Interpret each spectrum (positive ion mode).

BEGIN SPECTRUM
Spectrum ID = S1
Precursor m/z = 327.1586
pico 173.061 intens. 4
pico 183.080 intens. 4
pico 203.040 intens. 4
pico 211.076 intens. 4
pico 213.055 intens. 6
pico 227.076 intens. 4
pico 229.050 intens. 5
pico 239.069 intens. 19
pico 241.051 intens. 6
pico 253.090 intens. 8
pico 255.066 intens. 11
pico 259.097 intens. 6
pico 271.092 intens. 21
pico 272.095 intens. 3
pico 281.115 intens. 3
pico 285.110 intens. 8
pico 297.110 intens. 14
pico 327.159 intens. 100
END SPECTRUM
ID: Likely formula C20H22O4 ([M+H]+, ion C20H23O4+). tR 8.0 min.
Fragment ions: 173.061 C11H9O2+ (loss of C9H14O2); 183.080 C13H11O+ (loss of C7H12O3); 211.076 C14H11O2+ (loss of C6H12O2); 213.055 C13H9O3+ (loss of C7H14O); 229.050 C13H9O4+ (loss of C7H14); 239.069 C15H11O3+ (loss of C5H12O); 241.051 C14H9O4+ (loss of C6H14); 255.066 C15H11O4+ (loss of C5H12); 259.097 C15H15O4+ (loss of C5H8); 281.115 C18H17O3+ (loss of C2H6O); 285.110 C17H17O4+ (loss of C3H6); 297.110 C18H17O4+ (loss of C2H6); 327.159 C20H23O4+ (precursor)
Chance of each structure for C20H22O4 [M+H]+: 0.17 Dentatin, C=CC(C)(C)c1c2c(c(OC)c3ccc(=O)oc13)C=CC(C)(C)O2; 0.17 C=CC(C)(C)c1c(OC)c2c(c3ccc(=O)oc13)OC(C)(C)C=C2; 0.66 not listed

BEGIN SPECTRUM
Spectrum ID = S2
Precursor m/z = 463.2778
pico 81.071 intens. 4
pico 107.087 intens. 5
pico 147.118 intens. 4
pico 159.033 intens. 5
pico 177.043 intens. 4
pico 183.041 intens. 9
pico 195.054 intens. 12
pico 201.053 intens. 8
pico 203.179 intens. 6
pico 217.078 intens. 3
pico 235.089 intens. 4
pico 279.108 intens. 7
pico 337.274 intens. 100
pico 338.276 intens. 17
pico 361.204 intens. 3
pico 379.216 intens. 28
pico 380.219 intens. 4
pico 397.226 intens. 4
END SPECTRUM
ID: Likely formula C23H43O7P ([M+H]+, ion C23H44O7P+). This scan alone may not settle the call. tR 8.1 min.
Fragment ions: 107.087 C8H11+; 147.118 C11H15+; 183.041 C5H12O5P+; 203.179 C15H23+; 337.274 C21H37O3+ (loss of C2H7O4P)
Chance of each structure for C23H43O7P [M+H]+: 0.45 CCCCCC=CCC=CCCCCCCCC(=O)OCC(O)COP(=O)(O)OCC; 0.04 CCCCCC=CCC=CCCCCCCCC(=O)OCC(O)COP(=O)(OC)OC (in silico); 0.03 CCCCCC=CCC=CCCCCCCCC(=O)OC(CO)COP(=O)(O)OCC (in silico); 0.48 not listed

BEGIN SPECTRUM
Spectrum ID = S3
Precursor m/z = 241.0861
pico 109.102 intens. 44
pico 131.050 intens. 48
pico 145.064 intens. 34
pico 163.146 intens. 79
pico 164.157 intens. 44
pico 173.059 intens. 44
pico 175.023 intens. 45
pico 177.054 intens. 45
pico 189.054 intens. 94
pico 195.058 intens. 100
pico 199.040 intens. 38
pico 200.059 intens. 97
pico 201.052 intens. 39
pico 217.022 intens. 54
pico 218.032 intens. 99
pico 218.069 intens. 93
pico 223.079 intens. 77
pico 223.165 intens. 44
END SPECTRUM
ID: Best ion formula, uncertain: C15H13O3+. Much of the strong signal is not assigned to this ion. tR 8.1 min.

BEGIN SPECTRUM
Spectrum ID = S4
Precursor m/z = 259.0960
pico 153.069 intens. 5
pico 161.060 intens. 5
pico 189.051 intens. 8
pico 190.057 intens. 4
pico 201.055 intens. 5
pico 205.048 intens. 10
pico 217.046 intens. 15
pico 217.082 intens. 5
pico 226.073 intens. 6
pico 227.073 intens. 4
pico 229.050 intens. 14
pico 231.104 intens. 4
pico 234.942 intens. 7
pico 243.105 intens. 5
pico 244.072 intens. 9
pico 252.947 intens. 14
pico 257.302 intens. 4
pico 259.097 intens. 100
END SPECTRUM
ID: The ion is C15H15O4+. tR 8.1 min.

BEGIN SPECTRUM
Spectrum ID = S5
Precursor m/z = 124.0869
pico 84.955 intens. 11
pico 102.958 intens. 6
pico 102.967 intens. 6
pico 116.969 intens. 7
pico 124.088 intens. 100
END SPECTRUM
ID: The ion is C6H10N3+. This scan alone may not settle the call. tR 8.1 min.

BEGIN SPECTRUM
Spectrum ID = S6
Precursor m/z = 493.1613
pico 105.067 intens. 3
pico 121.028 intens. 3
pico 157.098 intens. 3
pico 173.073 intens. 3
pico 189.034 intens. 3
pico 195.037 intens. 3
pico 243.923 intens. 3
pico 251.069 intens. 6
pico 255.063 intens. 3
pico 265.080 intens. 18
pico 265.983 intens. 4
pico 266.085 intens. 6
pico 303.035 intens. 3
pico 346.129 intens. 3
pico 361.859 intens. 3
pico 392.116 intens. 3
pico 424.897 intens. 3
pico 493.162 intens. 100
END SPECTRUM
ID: Best ion formula, uncertain: C29H26NaO6+. This scan alone may not settle the call. tR 8.1 min.

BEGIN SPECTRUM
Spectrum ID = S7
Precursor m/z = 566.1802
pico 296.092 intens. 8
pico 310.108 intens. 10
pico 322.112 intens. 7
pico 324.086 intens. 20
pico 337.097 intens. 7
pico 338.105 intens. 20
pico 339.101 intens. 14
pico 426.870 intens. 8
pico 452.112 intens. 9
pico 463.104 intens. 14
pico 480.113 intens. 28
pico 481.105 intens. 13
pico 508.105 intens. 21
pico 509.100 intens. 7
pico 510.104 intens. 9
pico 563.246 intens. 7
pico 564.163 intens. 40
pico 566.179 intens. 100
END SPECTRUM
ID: The ion is C33H28NO8+. This scan alone may not settle the call. tR 8.1 min.

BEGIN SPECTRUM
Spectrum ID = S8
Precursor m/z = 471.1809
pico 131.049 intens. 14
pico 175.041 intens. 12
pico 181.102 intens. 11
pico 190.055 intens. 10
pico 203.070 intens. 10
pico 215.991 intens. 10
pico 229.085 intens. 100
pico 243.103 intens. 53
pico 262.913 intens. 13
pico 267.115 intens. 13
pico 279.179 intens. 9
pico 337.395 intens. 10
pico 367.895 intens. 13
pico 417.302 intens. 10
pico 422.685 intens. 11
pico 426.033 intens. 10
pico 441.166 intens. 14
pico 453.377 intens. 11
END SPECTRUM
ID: Likely formula C29H26O6 ([M+H]+, ion C29H27O6+). Class: Coumarins and derivatives. This scan alone may not settle the call. tR 8.1 min.
Fragment ions: 131.049 C9H7O+; 181.102 C14H13+; 203.070 C12H11O3+; 229.085 C14H13O3+; 243.103 C15H15O3+; 267.115 C21H15+; 441.166 C28H25O5+ (loss of CH2O)

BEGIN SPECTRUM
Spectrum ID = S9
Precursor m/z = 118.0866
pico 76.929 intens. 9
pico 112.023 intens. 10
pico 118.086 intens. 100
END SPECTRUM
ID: The ion is C5H12NO2+. tR 8.2 min.

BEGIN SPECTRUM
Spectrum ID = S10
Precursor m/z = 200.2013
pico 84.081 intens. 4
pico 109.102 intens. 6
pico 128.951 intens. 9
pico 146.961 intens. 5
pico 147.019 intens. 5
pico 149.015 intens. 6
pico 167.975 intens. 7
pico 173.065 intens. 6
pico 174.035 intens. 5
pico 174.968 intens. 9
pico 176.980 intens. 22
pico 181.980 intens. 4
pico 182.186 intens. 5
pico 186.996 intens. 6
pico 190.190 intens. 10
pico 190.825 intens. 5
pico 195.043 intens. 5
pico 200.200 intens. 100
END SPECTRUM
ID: Best ion formula, uncertain: C12H26NO+. tR 8.2 min.

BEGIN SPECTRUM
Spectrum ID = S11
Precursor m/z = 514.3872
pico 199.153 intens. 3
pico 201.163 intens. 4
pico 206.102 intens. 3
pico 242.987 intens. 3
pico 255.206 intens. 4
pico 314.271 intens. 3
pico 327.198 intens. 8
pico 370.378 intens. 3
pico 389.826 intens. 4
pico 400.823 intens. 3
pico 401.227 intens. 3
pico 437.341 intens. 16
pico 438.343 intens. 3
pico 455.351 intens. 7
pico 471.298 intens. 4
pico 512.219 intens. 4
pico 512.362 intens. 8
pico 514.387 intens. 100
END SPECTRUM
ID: Best ion formula, uncertain: C32H52NO4+. This scan alone may not settle the call. tR 8.2 min.

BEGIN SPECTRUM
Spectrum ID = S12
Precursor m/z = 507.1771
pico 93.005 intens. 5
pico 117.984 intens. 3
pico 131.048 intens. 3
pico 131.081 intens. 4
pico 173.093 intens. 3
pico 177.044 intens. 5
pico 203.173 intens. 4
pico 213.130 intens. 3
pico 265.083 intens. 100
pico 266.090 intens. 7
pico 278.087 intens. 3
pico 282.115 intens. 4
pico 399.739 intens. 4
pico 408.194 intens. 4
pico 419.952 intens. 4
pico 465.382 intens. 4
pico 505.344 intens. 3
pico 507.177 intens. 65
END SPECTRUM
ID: Best ion formula, uncertain: C30H28NaO6+. This scan alone may not settle the call. tR 8.3 min.
Fragment ions: 265.083 C15H14NaO3+; 507.177 C30H28NaO6+ (precursor)

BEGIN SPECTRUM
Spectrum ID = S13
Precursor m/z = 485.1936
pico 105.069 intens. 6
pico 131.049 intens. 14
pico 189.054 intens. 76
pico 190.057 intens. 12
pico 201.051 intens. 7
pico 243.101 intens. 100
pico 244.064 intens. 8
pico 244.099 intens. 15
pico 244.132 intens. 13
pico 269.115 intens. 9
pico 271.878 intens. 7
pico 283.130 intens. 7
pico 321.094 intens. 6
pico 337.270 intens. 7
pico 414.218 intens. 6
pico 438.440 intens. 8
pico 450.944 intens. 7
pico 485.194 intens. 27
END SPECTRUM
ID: Best ion formula, uncertain: C30H29O6+. Class: Coumarins and derivatives. This scan alone may not settle the call. tR 8.3 min.
Fragment ions: 105.069 C8H9+; 131.049 C9H7O+; 189.054 C11H9O3+; 243.101 C15H15O3+; 269.115 C17H17O3+; 283.130 C18H19O3+; 485.194 C30H29O6+ (precursor)

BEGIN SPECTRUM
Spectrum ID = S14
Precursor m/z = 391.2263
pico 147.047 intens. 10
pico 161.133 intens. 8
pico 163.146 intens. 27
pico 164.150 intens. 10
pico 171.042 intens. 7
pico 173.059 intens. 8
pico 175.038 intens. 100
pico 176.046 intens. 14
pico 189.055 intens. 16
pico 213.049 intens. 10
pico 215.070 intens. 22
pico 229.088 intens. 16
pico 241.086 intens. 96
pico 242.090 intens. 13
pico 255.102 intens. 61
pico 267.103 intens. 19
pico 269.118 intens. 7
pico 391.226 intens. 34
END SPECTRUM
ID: Best ion formula, uncertain: C26H31O3+. This scan alone may not settle the call. tR 8.4 min.
Fragment ions: 161.133 C12H17+; 173.059 C11H9O2+; 175.038 C10H7O3+; 189.055 C11H9O3+; 215.070 C13H11O3+ (loss of C13H20); 241.086 C15H13O3+ (loss of C11H18); 255.102 C16H15O3+ (loss of C10H16); 267.103 C17H15O3+ (loss of C9H16); 269.118 C17H17O3+ (loss of C9H14); 391.226 C26H31O3+ (precursor)

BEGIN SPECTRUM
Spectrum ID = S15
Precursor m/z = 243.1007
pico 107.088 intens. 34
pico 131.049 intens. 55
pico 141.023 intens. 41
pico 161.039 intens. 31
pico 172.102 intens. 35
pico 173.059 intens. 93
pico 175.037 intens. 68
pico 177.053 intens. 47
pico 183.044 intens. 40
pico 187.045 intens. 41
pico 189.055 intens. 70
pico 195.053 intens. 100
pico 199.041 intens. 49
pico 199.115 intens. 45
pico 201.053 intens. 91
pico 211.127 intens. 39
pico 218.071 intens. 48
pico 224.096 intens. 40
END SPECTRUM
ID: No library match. No confident formula. Neutral losses: C3H6 to 201.053, C5H8 to 175.037. tR 8.4 min.

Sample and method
Species: Citrus sinensis
MS platform: maXis 4G
Preparation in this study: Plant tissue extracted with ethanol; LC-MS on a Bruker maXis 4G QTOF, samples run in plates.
Material: Roots
Hlb disease rating: 3
Genotype: rootstock: Sour Orange
Strain: Parson Brown
Health: Sick
Project: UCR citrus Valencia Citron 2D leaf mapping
